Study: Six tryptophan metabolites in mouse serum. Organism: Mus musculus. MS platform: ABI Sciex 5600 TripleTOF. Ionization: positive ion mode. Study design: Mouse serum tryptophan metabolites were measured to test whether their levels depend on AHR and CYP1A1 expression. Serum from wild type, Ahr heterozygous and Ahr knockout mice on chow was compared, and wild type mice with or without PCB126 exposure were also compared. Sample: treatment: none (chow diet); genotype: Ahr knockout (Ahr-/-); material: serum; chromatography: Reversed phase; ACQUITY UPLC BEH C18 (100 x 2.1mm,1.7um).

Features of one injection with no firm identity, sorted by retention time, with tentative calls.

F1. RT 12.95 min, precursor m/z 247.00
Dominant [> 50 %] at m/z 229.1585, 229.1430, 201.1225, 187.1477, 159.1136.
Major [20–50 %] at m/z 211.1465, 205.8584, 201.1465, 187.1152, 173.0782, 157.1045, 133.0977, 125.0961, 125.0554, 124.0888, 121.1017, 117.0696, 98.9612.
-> Unknown.

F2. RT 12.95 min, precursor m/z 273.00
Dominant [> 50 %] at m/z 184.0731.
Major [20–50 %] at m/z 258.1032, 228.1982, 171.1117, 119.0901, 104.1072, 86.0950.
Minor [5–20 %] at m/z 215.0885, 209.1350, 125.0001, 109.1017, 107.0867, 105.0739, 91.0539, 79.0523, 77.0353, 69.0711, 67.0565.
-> Likely inorganic or metal-containing ion. This scan alone may not settle the call.

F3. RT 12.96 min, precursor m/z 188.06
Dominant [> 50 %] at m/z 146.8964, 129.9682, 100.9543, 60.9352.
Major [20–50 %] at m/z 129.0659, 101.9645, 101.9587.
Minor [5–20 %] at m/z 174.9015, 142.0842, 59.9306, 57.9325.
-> Likely inorganic or metal-containing ion.

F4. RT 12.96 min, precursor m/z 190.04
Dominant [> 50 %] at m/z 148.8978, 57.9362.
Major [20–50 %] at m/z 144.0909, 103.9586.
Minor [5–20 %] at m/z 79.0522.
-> Likely inorganic or metal-containing ion. This scan alone may not settle the call.

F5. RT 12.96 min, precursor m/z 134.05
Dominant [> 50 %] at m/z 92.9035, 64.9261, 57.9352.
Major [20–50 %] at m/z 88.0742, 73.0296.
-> Likely inorganic or metal-containing ion. This scan alone may not settle the call.

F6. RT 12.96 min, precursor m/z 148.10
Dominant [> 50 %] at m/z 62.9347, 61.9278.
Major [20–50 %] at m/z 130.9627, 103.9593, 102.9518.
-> Likely inorganic or metal-containing ion.

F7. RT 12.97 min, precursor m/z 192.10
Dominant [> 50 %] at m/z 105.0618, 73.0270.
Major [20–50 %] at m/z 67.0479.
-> Likely inorganic or metal-containing ion. This scan alone may not settle the call.

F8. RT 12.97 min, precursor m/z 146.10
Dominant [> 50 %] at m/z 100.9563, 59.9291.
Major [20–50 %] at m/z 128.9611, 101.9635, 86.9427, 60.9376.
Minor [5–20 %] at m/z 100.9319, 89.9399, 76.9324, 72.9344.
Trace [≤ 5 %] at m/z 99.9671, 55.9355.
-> Likely inorganic or metal-containing ion.

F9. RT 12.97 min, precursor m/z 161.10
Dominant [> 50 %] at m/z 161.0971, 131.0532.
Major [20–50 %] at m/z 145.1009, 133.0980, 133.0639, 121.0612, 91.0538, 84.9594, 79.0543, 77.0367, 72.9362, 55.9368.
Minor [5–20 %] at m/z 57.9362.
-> Not annotated. The spectrum may be mixed.

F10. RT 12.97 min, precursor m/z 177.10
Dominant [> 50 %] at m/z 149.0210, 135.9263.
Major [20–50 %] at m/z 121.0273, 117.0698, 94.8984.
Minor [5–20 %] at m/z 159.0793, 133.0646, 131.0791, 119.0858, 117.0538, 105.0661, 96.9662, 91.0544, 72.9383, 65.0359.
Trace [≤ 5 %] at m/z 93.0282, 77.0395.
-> Small ions: 105.0661 C3H9N2O2+.

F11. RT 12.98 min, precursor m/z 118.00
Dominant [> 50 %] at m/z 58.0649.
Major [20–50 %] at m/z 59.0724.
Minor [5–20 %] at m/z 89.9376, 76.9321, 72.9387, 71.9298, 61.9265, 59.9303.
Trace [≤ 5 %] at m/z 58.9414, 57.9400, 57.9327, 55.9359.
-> Likely inorganic or metal-containing ion. This scan alone may not settle the call.

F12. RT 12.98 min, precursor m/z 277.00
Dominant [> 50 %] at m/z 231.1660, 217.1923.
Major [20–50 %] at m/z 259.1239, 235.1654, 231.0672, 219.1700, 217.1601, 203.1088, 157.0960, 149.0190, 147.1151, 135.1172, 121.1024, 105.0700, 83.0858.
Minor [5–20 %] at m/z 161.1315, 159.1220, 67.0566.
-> No annotation.

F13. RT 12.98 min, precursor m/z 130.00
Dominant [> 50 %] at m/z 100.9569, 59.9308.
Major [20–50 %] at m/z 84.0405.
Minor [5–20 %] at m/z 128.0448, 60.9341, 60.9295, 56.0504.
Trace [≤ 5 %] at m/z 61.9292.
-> Likely inorganic or metal-containing ion.

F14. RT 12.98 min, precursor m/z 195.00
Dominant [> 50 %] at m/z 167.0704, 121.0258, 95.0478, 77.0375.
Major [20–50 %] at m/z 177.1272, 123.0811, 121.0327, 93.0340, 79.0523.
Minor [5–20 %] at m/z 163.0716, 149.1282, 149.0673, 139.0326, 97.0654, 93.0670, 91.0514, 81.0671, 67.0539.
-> Unknown.

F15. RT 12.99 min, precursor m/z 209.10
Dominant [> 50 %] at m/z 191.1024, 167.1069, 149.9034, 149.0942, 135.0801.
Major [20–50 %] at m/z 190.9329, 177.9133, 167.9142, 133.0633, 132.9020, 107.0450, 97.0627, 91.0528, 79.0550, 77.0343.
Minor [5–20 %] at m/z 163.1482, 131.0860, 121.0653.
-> Likely inorganic or metal-containing ion. This scan alone may not settle the call.

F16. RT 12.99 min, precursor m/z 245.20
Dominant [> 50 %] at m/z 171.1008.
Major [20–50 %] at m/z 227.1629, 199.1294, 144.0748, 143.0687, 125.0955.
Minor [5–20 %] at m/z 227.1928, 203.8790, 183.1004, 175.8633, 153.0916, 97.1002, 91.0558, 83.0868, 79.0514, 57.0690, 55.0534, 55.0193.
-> Likely inorganic or metal-containing ion. This scan alone may not settle the call.

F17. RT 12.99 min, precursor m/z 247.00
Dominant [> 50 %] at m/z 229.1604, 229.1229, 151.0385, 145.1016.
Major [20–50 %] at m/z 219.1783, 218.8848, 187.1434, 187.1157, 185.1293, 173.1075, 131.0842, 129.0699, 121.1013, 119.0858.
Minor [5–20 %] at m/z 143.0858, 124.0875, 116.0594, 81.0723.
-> No confident match or formula.

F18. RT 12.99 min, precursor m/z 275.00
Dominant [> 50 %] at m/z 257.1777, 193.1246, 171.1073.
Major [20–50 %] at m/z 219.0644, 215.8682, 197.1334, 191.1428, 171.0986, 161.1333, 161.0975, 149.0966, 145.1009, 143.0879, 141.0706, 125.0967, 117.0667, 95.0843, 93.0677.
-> Not annotated.

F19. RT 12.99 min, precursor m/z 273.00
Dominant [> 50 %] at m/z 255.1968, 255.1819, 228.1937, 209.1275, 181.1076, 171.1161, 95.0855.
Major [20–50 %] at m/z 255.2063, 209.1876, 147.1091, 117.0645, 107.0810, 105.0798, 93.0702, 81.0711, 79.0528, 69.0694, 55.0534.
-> Likely inorganic or metal-containing ion. This scan alone may not settle the call.

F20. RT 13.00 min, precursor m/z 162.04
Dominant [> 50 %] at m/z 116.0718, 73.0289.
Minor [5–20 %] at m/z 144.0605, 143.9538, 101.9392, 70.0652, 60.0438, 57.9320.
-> Small ions: 73.0289 C3H5O2+.

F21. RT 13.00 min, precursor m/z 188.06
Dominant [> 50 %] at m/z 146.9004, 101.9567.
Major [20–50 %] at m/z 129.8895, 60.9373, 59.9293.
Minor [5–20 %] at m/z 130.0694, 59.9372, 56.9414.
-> Likely inorganic or metal-containing ion.

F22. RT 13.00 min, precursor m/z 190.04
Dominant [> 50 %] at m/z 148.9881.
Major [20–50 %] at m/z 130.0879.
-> Likely inorganic or metal-containing ion. This scan alone may not settle the call.

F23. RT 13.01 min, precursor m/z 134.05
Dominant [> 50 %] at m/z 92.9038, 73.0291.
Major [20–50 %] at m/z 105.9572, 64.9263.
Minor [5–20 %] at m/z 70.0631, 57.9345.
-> Likely inorganic or metal-containing ion.

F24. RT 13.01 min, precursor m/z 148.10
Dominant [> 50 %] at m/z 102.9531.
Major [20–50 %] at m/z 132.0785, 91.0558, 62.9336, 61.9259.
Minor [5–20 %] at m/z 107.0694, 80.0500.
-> Likely inorganic or metal-containing ion. This scan alone may not settle the call.

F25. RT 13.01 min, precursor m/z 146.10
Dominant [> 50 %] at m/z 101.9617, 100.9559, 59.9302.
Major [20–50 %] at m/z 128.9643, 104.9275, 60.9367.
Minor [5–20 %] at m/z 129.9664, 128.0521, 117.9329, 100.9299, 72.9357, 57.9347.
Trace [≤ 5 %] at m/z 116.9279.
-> Likely inorganic or metal-containing ion.
